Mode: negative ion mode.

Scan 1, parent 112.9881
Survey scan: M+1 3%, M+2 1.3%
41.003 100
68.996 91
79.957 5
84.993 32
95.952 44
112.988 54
C4HO4-; most likely C4H2O4 as [M-H]-. No structure assigned. Observed at 1.0 min. Collision energy 77.

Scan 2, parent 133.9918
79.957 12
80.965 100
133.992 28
[M-H]- of C3H5NO3S, probably 2-cyanoethanesulfonic acid, N#CCCS(=O)(=O)O. Likely class: Organic sulfonic acids and derivatives. Observed at 1.0 min. Collision energy 77.
Peaks: 80.965 = HO3S- loss of C3H3N; 133.992 = C3H4NO3S- precursor
Possible structures for C3H5NO3S [M-H]- (probability): 2-cyanoethanesulfonic acid, N#CCCS(=O)(=O)O: 0.78; other: 0.22

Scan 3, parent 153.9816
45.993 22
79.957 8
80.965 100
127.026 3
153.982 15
[M-H]- of C2H5NO5S, probably 2-nitroethanesulfonic acid, O=[N+]([O-])CCS(=O)(=O)O. Likely class: Organic sulfonic acids and derivatives. Observed at 1.0 min. Collision energy 77.
Peaks: 80.965 = HO3S- loss of C2H3NO2; 153.982 = C2H4NO5S- precursor
Possible structures for C2H5NO5S [M-H]- (probability): 2-nitroethanesulfonic acid, O=[N+]([O-])CCS(=O)(=O)O: 0.80; other: 0.20

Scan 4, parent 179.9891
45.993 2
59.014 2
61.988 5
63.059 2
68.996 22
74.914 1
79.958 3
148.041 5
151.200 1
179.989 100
Best ion formula, uncertain: C3F6NO-. A better scan would help confirm this. Observed at 1.0 min. Collision energy 77.
Peaks: 68.996 = CF3-; 179.989 = C3F6NO- precursor

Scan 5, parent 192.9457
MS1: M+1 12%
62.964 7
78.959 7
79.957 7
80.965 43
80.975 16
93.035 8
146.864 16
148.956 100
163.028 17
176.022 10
Reads as inorganic or metal-containing ion. Observed at 1.0 min. Collision energy 77.

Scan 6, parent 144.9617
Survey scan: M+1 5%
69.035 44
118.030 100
Composition C6H3Cl2-; not identified further. May be an in-source fragment. Some main peaks are unassigned, so the spectrum may be mixed. Observed at 1.0 min. Collision energy 77.

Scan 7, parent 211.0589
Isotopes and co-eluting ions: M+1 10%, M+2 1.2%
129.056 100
Best ion formula, uncertain: C10H11O5-. Observed at 1.0 min. Collision energy 77.
Peaks: 129.056 = C6H9O3- loss of C4H2O2

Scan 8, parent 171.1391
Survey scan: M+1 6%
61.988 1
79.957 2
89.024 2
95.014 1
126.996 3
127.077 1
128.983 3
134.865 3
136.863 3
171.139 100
Best ion formula, uncertain: C10H19O2-. Observed at 1.0 min. Collision energy 77.

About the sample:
Organism: Mus musculus
Acquired on: Thermo orbitrap exploris 240
Treatment: unlabeled BCAA
Genotype: control (empty vector)
Material: differentiated brown adipocytes
This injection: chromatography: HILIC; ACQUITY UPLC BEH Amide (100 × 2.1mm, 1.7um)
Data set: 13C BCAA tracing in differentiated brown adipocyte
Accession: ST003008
